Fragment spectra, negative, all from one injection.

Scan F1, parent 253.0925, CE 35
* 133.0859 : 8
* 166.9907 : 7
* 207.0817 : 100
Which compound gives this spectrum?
Best ion formula, uncertain: C9H17O8-. Much of the strong signal is not assigned to this ion. It comes off at 17.8 min.

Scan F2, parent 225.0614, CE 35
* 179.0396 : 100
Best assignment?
Best ion formula, uncertain: C7H13O8-. This scan alone may not settle the call. Much of the strong signal is not assigned to this ion. It comes off at 17.8 min.

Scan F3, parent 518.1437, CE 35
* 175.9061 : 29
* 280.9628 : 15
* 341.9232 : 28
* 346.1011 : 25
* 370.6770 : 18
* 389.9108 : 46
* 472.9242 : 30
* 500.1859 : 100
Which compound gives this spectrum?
Best ion formula, uncertain: C18H29O17-. The selected precursor is its M+1 isotope peak. The spectrum may be mixed. It comes off at 17.8 min.

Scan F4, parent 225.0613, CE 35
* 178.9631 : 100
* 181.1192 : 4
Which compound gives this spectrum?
Best ion formula, uncertain: C7H13O8-. This scan alone may not settle the call. Much of the strong signal is not assigned to this ion. It comes off at 17.9 min.

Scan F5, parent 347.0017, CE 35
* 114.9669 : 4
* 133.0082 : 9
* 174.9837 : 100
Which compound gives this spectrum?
Likely inorganic or metal-containing ion. This scan alone may not settle the call. Confidence 0.78. It comes off at 17.9 min.

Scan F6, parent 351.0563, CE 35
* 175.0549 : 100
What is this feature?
Best ion formula, uncertain: C12H15O12-. This scan alone may not settle the call. Much of the strong signal is not assigned to this ion. It comes off at 17.9 min.

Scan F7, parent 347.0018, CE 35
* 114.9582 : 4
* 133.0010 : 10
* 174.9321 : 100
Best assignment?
Likely inorganic or metal-containing ion. This scan alone may not settle the call. Confidence 0.78. It comes off at 17.9 min.

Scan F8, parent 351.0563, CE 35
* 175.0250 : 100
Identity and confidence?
Neutral losses: C6H8O6 to 175.0250. Best ion formula, uncertain: C12H15O12-. Confidence 0.85. It comes off at 18.0 min.

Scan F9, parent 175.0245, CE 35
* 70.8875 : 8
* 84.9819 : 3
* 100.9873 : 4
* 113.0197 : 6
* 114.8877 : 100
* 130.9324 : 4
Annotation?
Best ion formula, uncertain: C6H7O6-. Much of the strong signal is not assigned to this ion. It comes off at 18.0 min.

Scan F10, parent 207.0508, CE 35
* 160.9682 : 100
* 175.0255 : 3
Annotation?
Best ion formula, uncertain: C7H11O7-. This scan alone may not settle the call. Much of the strong signal is not assigned to this ion. It comes off at 18.0 min.

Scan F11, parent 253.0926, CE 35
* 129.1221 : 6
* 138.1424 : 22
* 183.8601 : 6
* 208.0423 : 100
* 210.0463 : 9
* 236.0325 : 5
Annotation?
Best ion formula, uncertain: C9H17O8-. Much of the strong signal is not assigned to this ion. It comes off at 18.1 min.

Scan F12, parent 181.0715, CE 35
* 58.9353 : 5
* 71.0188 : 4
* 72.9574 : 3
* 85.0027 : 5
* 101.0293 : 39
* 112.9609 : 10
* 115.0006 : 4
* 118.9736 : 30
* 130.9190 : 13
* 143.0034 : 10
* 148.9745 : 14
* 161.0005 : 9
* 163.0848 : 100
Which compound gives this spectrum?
Best ion formula, uncertain: C6H13O6-. Much of the strong signal is not assigned to this ion. The spectrum may be mixed. It comes off at 18.1 min.

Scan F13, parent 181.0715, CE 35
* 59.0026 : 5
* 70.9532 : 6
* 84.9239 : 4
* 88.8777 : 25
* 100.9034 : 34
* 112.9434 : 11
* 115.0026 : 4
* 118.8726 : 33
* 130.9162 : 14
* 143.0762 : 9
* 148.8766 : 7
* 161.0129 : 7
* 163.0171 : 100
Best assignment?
Best ion formula, uncertain: C6H13O6-. This scan alone may not settle the call. Much of the strong signal is not assigned to this ion. The spectrum may be mixed. It comes off at 18.1 min.

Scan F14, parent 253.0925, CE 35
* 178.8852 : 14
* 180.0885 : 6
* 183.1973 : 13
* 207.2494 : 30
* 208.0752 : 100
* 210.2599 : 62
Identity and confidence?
Best ion formula, uncertain: C9H17O8-. Much of the strong signal is not assigned to this ion. It comes off at 18.1 min.

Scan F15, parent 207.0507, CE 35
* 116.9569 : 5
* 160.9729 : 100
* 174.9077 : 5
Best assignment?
Best ion formula, uncertain: C7H11O7-. This scan alone may not settle the call. Much of the strong signal is not assigned to this ion. It comes off at 18.2 min.

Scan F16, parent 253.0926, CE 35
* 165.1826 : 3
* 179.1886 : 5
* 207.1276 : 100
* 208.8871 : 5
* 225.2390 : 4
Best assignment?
Best ion formula, uncertain: C9H17O8-. Much of the strong signal is not assigned to this ion. It comes off at 18.2 min.

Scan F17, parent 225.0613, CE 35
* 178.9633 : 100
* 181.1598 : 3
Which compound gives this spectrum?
Best ion formula, uncertain: C7H13O8-. This scan alone may not settle the call. Much of the strong signal is not assigned to this ion. It comes off at 18.2 min.

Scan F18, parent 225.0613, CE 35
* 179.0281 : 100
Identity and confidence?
Best ion formula, uncertain: C7H13O8-. Much of the strong signal is not assigned to this ion. It comes off at 18.3 min.

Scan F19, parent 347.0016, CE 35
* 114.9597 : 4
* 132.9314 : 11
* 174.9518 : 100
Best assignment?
Likely inorganic or metal-containing ion. Confidence 0.65. It comes off at 18.3 min.

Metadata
Listed for the study as a whole: Petroselinum crispum, blank sample
Mass spectrometer: LTQ-FT (Thermo Fisher Scientific)
Sample: tissue: shoot; treatment: cultivation shelf grown, 15N labeled; organism: Petroselinum crispum
Dataset: LC-MS analysis of parsley
